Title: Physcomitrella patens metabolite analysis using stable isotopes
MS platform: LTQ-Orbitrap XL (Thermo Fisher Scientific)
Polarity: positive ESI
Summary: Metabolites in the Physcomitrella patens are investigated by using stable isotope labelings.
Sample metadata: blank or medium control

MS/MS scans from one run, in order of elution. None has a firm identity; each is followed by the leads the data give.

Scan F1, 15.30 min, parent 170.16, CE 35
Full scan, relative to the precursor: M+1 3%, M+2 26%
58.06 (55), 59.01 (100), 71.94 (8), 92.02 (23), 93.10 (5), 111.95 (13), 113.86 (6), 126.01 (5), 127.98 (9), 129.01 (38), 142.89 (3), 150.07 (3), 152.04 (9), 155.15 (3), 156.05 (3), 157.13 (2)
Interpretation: Likely multiply charged ion. Another ion of the same compound would help confirm this.

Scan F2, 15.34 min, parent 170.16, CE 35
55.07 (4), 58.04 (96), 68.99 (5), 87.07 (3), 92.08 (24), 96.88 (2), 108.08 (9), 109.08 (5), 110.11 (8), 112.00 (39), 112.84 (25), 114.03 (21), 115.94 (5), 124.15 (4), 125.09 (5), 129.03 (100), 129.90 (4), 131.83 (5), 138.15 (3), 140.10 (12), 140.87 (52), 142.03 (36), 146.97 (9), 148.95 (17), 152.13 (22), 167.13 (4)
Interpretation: Likely multiply charged ion. Another ion of the same compound would help confirm this.

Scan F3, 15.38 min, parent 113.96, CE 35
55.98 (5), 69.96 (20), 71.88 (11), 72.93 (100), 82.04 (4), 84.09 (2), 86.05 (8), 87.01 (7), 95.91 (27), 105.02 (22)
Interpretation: Likely inorganic or metal-containing ion.

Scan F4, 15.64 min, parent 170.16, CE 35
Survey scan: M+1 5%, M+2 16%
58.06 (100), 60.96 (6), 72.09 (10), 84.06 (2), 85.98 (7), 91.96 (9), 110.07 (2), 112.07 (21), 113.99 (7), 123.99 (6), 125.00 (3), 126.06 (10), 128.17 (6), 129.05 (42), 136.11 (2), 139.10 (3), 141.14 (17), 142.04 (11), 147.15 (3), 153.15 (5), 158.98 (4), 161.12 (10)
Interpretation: Likely multiply charged ion. Another ion of the same compound would help confirm this.

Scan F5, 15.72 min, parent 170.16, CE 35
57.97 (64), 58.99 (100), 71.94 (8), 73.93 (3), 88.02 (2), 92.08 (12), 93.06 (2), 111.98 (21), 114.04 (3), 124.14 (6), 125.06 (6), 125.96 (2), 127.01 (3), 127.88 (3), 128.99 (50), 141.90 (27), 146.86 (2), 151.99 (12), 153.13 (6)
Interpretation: Likely multiply charged ion. Another ion of the same compound would help confirm this.

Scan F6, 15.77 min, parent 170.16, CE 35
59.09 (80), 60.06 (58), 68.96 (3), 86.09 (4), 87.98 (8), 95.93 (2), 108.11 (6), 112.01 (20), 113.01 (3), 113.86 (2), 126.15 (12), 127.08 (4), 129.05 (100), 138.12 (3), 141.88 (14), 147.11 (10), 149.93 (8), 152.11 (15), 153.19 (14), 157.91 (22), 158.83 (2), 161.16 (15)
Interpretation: Likely multiply charged ion. Another ion of the same compound would help confirm this.

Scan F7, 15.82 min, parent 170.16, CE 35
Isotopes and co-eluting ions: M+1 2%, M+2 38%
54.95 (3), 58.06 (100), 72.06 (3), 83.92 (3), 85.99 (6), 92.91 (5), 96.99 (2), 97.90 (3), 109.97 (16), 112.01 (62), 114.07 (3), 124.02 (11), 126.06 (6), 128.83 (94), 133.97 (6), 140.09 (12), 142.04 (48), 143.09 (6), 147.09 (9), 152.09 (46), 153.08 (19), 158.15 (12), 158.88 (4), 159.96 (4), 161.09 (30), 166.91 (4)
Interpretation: Likely multiply charged ion. Another ion of the same compound would help confirm this.

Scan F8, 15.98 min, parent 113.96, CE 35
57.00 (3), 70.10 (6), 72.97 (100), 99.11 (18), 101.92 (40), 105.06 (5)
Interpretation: Likely inorganic or metal-containing ion.
